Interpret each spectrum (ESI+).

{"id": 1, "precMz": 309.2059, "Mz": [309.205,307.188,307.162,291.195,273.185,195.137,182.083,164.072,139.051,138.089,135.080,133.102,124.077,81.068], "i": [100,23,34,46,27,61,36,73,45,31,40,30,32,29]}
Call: Neutral losses: H2O to 291.195, 2 H2O to 273.185. Small ions: 133.102 C10H13+. tR 186 s.

{"id": 2, "precMz": 295.1125, "Mz": [295.113,251.145,209.146,192.103,182.118,166.088,154.123,149.050,120.081,119.085,102.054,102.037,86.095,84.081], "i": [100,6,6,21,21,38,10,5,35,6,5,20,6,10], "ann": ["precursor","","","C11H14NO2+","C10H16NO2+","","C9H16NO+","","C8H10N+","C9H11+","C4H8NO2+","C4H8NS+","C5H12N+","C5H10N+"]}
Call: Ion C14H19N2O3S+, likely [M+H]+ of C14H18N2O3S; structure open. This scan alone may not settle the call. Confidence 0.73. tR 187 s.

{"id": 3, "precMz": 360.1959, "Mz": [360.194,358.271,358.223,229.157,229.104,228.178,227.175,227.141,215.119,199.182,132.103,120.080,104.053,86.096], "i": [76,22,13,100,15,12,40,11,15,34,15,12,14,53], "ann": ["precursor","","","","C15H17S+","","C12H23N2O2+","","C13H15N2O+","C11H23N2O+","C6H14NO2+","C8H10N+","C4H10NS+","C5H12N+"]}
Call: Ion C16H30N3O4S+, likely [M+H]+ of C16H29N3O4S; structure open. Confidence 0.78. tR 187 s.
Chance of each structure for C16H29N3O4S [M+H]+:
  Met-Pro-Ile, CCC(C)C(NC(=O)C1CCCN1C(=O)C(N)CCSC)C(=O)O: 15%
  Met-Pro-Leu, CSCCC(N)C(=O)N1CCCC1C(=O)NC(CC(C)C)C(=O)O: 5%
  not listed: 80%

{"id": 4, "precMz": 652.4114, "Mz": [652.412,650.325,649.355,636.383,635.385,360.202,229.156,227.107,177.112,133.085,129.102,89.059,87.043,86.096], "i": [100,9,6,4,14,4,3,3,9,25,4,20,4,3], "ann": ["precursor","","","C27H58NO15+ (CH4 lost)","C28H59O15+ (NH3 lost)","","","C15H15O2+","C8H17O4+ (piece *CCOCCOCCOCCO)","C6H13O3+ (piece *CCOCCOCCO)","","C4H9O2+ (piece *CCOCCO)","C4H7O2+",""]}
Call: Likely HO-PEG14-OH, OCCOCCOCCOCCOCCOCCOCCOCCOCCOCCOCCOCCOCCOCCO (C28H58O15, [M+NH4]+). Likely class: Organooxygen compounds. Confidence 0.83. tR 187 s.
Chance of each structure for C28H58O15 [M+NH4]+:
  HO-PEG14-OH, OCCOCCOCCOCCOCCOCCOCCOCCOCCOCCOCCOCCOCCOCCO: 83%
  not listed: 17%

{"id": 5, "precMz": 461.2433, "Mz": [461.242,459.270,328.186,277.222,263.137,233.095,229.157,205.101,157.095,132.102,129.107,120.079,116.070,86.097], "i": [42,19,5,7,7,6,100,7,10,4,5,5,5,11], "ann": ["precursor","","","","","","","","","C6H14NO2+","","C8H10N+","C5H10NO2+","C5H12N+"]}
Call: Ion C20H37N4O6S+, likely [M+H]+ of C20H36N4O6S; structure open. Likely class: Carboxylic acids and derivatives. This scan alone may not settle the call. Confidence 0.92. tR 187 s.
Chance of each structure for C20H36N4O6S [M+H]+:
  CCC(C)C(NC(=O)C1CCCN1C(=O)C(CCSC)NC(=O)C(N)C(C)O)C(=O)O (in silico): 11%
  CSCCC(NC(=O)C(N)C(C)O)C(=O)N1CCCC1C(=O)NC(CC(C)C)C(=O)O (in silico): 5%
  not listed: 84%

{"id": 6, "precMz": 376.2241, "Mz": [376.224,374.258,374.211,247.147,245.132,229.158,226.092,219.148,217.141,213.161,185.164,154.087,120.081,86.095], "i": [100,18,32,23,47,37,19,34,17,42,35,24,60,39], "ann": ["precursor","","","C19H19+","C19H17+","C16H21O+","","C13H19N2O+","","C11H21N2O2+","C10H21N2O+","C8H12NO2+","C8H10N+","C5H12N+"]}
Call: Ion C20H30N3O4+, likely [M+H]+ of C20H29N3O4; structure open. This scan alone may not settle the call. Confidence 0.74. tR 187 s.
Chance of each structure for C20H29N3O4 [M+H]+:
  Ile-Phe-Pro, CCC(C)C(N)C(=O)NC(Cc1ccccc1)C(=O)N1CCCC1C(=O)O: 10%
  Leu-Phe-Pro, CC(C)CC(N)C(=O)NC(Cc1ccccc1)C(=O)N1CCCC1C(=O)O: 10%
  Phe-Leu-Pro, CC(C)CC(NC(=O)C(N)Cc1ccccc1)C(=O)N1CCCC1C(=O)O: 7%
  Phe-Ile-Pro, CCC(C)C(NC(=O)C(N)Cc1ccccc1)C(=O)N1CCCC1C(=O)O: 6%
  Phe-Pro-Ile, CCC(C)C(NC(=O)C1CCCN1C(=O)C(N)Cc1ccccc1)C(=O)O: 5%
  not listed: 62%

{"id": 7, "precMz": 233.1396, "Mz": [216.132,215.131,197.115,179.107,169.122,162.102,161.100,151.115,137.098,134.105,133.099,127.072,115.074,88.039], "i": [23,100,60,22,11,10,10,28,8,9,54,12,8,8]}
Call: Ion formula C11H21O5+; adduct and structure open. This scan alone may not settle the call. tR 188 s.

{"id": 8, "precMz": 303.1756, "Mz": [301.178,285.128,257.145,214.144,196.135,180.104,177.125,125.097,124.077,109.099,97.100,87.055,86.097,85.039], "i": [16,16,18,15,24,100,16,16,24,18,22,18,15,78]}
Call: Small ions: 97.100 C7H13+, 87.055 C3H7N2O+, 86.097 C5H12N+, 85.039 C3H5N2O+. tR 191 s.

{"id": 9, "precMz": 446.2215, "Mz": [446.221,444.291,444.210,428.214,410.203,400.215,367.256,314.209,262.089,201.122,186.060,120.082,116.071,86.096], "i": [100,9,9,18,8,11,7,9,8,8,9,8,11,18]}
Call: Neutral losses: H2O to 428.214, 2 H2O to 410.203, CH2O2 to 400.215. Small ions: 116.071 C5H10NO2+, 86.096 C5H12N+. tR 192 s.

{"id": 10, "precMz": 356.2176, "Mz": [354.205,321.171,308.200,241.181,241.155,228.181,227.178,223.109,208.028,199.184,134.095,116.072,114.091,86.095], "i": [57,16,16,16,23,30,100,28,22,58,30,73,19,75], "ann": ["","","","C14H25O3+","C12H21N2O3+","","C12H23N2O2+","C11H15N2O3+","","","C9H12N+","C5H10NO2+","C6H12NO+","C5H12N+"]}
Call: Ion C17H30N3O5+, likely [M+H]+ of C17H29N3O5; structure open. This scan alone may not settle the call. Confidence 0.72. tR 192 s.
Chance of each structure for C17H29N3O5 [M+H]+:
  CCCNC1OC1C(=O)NC(C(=O)N1CCCC1C(=O)O)C(C)CC: 10%
  CCCNC(=O)C1OC1NC(C(=O)N1CCCC1C(=O)O)C(C)CC: 3%
  not listed: 87%

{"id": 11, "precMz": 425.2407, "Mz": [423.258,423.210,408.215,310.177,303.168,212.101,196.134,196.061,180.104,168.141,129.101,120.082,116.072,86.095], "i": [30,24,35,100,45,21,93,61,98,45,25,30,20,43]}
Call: Neutral losses: NH3 to 408.215. Small ions: 116.072 C5H10NO2+, 86.095 C5H12N+. tR 193 s.

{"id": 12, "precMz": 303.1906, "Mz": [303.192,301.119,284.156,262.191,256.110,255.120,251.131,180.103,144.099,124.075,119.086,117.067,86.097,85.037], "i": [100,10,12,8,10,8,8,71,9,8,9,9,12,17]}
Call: Small ions: 119.086 C9H11+, 86.097 C5H12N+. tR 194 s.

{"id": 13, "precMz": 358.2710, "Mz": [358.270,356.203,356.163,245.187,244.098,229.156,229.101,228.181,228.105,227.177,199.182,132.103,116.071,86.095], "i": [55,14,16,49,13,20,18,13,15,76,55,23,29,100], "ann": ["precursor","","","C12H25N2O3+","","","","","","","C11H23N2O+","C6H14NO2+","C5H10NO2+","C5H12N+"]}
Call: Best ion formula, uncertain: C18H36N3O4+. Confidence 0.84. tR 195 s.
Chance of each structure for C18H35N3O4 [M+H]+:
  Leu-leu-leu, CC(C)CC(N)C(=O)NC(CC(C)C)C(=O)NC(CC(C)C)C(=O)O: 14%
  Ile-Ile-Ile, CCC(C)C(N)C(=O)NC(C(=O)NC(C(=O)O)C(C)CC)C(C)CC: 11%
  Leu-Ile-Ile, CCC(C)C(NC(=O)C(NC(=O)C(N)CC(C)C)C(C)CC)C(=O)O: 6%
  Ile-Leu-Leu, CCC(C)C(N)C(=O)NC(CC(C)C)C(=O)NC(CC(C)C)C(=O)O: 5%
  Ile-Ile-Leu, CCC(C)C(N)C(=O)NC(C(=O)NC(CC(C)C)C(=O)O)C(C)CC: 5%
  not listed: 59%

{"id": 14, "precMz": 378.2394, "Mz": [378.237,376.221,376.190,316.233,299.202,279.176,277.222,229.160,213.158,212.092,129.103,120.081,116.070,86.095], "i": [40,100,64,28,50,32,36,48,35,53,49,79,43,58], "ann": ["precursor","","","","","","","C16H21O+","C11H21N2O2+","C10H14NO4+","C6H13N2O+","C8H10N+","C5H10NO2+","C5H12N+"]}
Call: Ion C20H32N3O4+, likely [M+H]+ of C20H31N3O4; structure open. This scan alone may not settle the call. Confidence 0.92. tR 195 s.

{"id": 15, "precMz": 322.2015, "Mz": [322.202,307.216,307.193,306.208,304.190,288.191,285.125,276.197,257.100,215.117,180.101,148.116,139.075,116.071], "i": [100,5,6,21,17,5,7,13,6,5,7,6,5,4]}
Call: Ion formula C18H28NO4+; adduct and structure open. tR 196 s.

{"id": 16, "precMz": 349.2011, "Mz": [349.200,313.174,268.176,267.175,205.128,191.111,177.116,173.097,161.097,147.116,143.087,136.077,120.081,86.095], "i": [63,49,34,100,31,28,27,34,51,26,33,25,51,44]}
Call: Small ions: 120.081 C8H10N+, 86.095 C5H12N+. tR 197 s.

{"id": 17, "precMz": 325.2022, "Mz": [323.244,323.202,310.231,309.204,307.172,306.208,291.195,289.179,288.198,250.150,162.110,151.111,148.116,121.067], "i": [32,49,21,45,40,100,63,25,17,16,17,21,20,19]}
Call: Best ion formula, uncertain: C18H29O5+. This spectrum alone may not be enough to confirm it. tR 198 s.

{"id": 18, "precMz": 589.2880, "Mz": [589.286,587.322,587.284,586.830,475.228,474.226,410.290,345.179,247.111,246.114,245.116,227.103,218.119,213.126], "i": [35,10,12,8,15,48,22,32,12,100,9,26,61,9], "ann": ["precursor","","","","","C24H32N3O7+","","","C18H15O+","C14H16NO3+","C15H17O3+","C10H15N2O4+","C13H16NO2+",""]}
Call: Ion C29H41N4O9+, likely [M+H]+ of C29H40N4O9; structure open. Confidence 0.89. tR 199 s.

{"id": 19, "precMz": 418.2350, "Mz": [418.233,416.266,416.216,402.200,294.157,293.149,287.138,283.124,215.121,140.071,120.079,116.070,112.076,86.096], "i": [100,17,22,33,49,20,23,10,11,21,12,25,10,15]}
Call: Small ions: 116.070 C5H10NO2+, 86.096 C5H12N+. Formula candidates: C20H37NO6P+, score 0.29. tR 199 s.

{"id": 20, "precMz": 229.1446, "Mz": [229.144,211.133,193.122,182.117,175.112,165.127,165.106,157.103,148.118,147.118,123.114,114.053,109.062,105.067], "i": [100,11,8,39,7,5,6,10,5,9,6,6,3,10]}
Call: Best ion formula, uncertain: C12H21O4+. This scan alone may not settle the call. tR 200 s.

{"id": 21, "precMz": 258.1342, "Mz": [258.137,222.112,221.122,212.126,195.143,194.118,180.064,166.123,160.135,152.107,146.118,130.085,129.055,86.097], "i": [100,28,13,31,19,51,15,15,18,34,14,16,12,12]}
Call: Neutral losses: 2 H2O to 222.112, CH2O2 + H2O to 194.118. Formula candidates: C12H20NO5+, score 0.88. Top candidate: [M+H]+ of C12H19NO5. Assuming C12H20NO5+: main product ions: 222.112 C12H16NO3+, 212.126 C11H18NO3+, 194.118 C11H16NO2+, 180.064 C9H10NO3+, 166.123 C10H16NO+, 152.107 C9H14NO+, 146.118 C7H16NO2+, 130.085 C6H12NO2+, 129.055 C6H9O3+, 86.097 C5H12N+. tR 201 s.

{"id": 22, "precMz": 442.2553, "Mz": [442.252,440.295,440.232,359.227,328.196,327.193,231.173,228.124,215.140,200.129,185.165,117.072,116.070,86.096], "i": [16,6,8,10,14,100,6,78,51,48,7,7,54,28], "ann": ["precursor","","","","","C16H27N2O5+","C16H23O+","C11H18NO4+","C10H19N2O3+","C10H18NO3+","C10H21N2O+","","C5H10NO2+","C5H12N+"]}
Call: [M+H]+ of C21H35N3O7; a weak lead is COC(=O)CCC(=O)NC(CC(C)C)C(=O)NC(C(=O)N1CCCC1C(=O)O)C(C)C or something close to it. Likely class: Carboxylic acids and derivatives. Confidence 0.52. tR 202 s.
Chance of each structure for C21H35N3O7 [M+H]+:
  COC(=O)CCC(=O)NC(CC(C)C)C(=O)NC(C(=O)N1CCCC1C(=O)O)C(C)C: 11%
  CC(C)CC(NC(=O)CCCC(=O)O)C(=O)NC(C(=O)N1CCCC1C(=O)O)C(C)C (in silico): 3%
  not listed: 86%

{"id": 23, "precMz": 292.2119, "Mz": [292.210,273.191,239.166,221.153,195.137,145.104,136.076,123.081,121.102,117.053,107.050,99.044,97.066,87.045], "i": [34,48,85,49,25,34,26,100,25,93,24,63,30,25], "ann": ["precursor","","C14H23O3+ (2 H2O + NH3 lost)","C14H21O2+ (H9NO3 lost)","C12H19O2+ (C2H11NO3 lost)","","C8H10NO+","C8H11O+","C9H13+","","C7H7O+","C5H7O2+","C6H9O+","C4H7O2+"]}
Call: Best ion formula, uncertain: C14H30NO5+. This scan alone may not settle the call. Confidence 0.85. tR 205 s.

{"id": 24, "precMz": 239.1656, "Mz": [239.163,223.115,222.154,221.154,221.073,203.144,198.150,175.152,152.082,147.114,123.082,116.040,115.038,99.081], "i": [100,13,12,74,13,28,16,16,13,15,27,13,46,13], "ann": ["precursor","","","C14H21O2+ (H2O lost)","","C14H19O+ (2 H2O lost)","","","","","C8H11O+","","C5H7O3+","C6H11O+"]}
Call: Best ion formula, uncertain: C14H23O3+. Confidence 0.82. tR 206 s.

{"id": 25, "precMz": 213.1497, "Mz": [213.151,203.095,195.138,180.104,135.121,133.081,131.089,125.095,123.082,99.079,97.101,97.064,93.075,81.069], "i": [100,2,16,2,2,1,2,3,2,1,4,5,1,3], "ann": ["precursor","","C12H19O2+ (H2O lost)","","","","","C8H13O+ (C4H8O2 lost)","C8H11O+ (C4H10O2 lost)","C6H11O+","C7H13+","C6H9O+","","C6H9+"]}
Call: Best ion formula, uncertain: C12H21O3+. Confidence 0.77. tR 207 s.

{"id": 26, "precMz": 398.1729, "Mz": [398.171,284.112,283.108,256.113,255.115,228.119,227.119,219.102,215.138,214.125,213.125,209.108,159.063,116.071], "i": [34,4,13,6,24,5,60,2,2,7,100,6,3,7], "ann": ["precursor","","C16H15N2O3+","C19H14N+","","","C14H15N2O+","","","C14H16NO+","C10H17N2O3+","C14H13N2+","","C5H10NO2+"]}
Call: Ion C21H24N3O5+, likely [M+H]+ of C21H23N3O5; structure open. Confidence 0.81. tR 211 s.
Chance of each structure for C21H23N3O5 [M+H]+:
  O=C(Cc1c[nH]c2ccccc12)C(=O)N1CCCC1C(=O)N1CCCC1C(=O)O (in silico): 21%
  not listed: 79%

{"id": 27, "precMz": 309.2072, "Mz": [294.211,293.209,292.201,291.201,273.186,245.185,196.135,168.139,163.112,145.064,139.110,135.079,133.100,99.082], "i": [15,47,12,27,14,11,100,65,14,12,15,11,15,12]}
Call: Neutral losses: 2 H2O to 273.186. Small ions: 99.082 C6H11O+. tR 211 s.

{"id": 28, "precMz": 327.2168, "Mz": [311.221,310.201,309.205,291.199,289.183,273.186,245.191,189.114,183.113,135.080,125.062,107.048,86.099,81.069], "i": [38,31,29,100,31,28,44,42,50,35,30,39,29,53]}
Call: Neutral losses: H2O to 309.205, 3 H2O to 273.186. tR 211 s.

{"id": 29, "precMz": 439.2909, "Mz": [439.290,437.250,437.201,405.271,387.253,369.240,324.231,287.205,229.154,211.147,199.127,183.153,171.115,86.095], "i": [100,32,31,24,24,19,32,28,41,86,22,18,18,21], "ann": ["precursor","","","","","C19H33N2O5+ (C3H6N2 lost)","","C13H27N4O3+","C11H21N2O3+","C16H19+","","","C13H15+","C5H12N+"]}
Call: Ion C22H39N4O5+, likely [M+H]+ of C22H38N4O5; structure open. Likely class: Polypeptides. This scan alone may not settle the call. Confidence 0.92. tR 212 s.
Chance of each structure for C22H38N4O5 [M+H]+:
  CCC(C)C(N)C(=O)N1CCCC1C(=O)NC(CC(C)C)C(=O)N1CCCC1C(=O)O (in silico): 4%
  CC(C)CC(N)C(=O)N1CCCC1C(=O)NC(CC(C)C)C(=O)N1CCCC1C(=O)O (in silico): 4%
  CCC(C)C(NC(=O)C1CCCN1C(=O)C(N)CC(C)C)C(=O)N1CCCC1C(=O)O (in silico): 3%
  not listed: 89%

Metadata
Sample origin: Mus musculus
Mass spectrometer: maXis
Preparation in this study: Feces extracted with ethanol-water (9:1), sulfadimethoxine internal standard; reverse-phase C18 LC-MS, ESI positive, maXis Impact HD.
Material: feces
Method: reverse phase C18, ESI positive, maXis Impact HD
Antibiotics: none
Extract: ethanol-water (9:1)
Treatment: high-fat diet
Time: 6 months
Genotype: Cd8a knockout
Health: NASH, obesity, CD8KO
Strain: C57Bl/6
Project: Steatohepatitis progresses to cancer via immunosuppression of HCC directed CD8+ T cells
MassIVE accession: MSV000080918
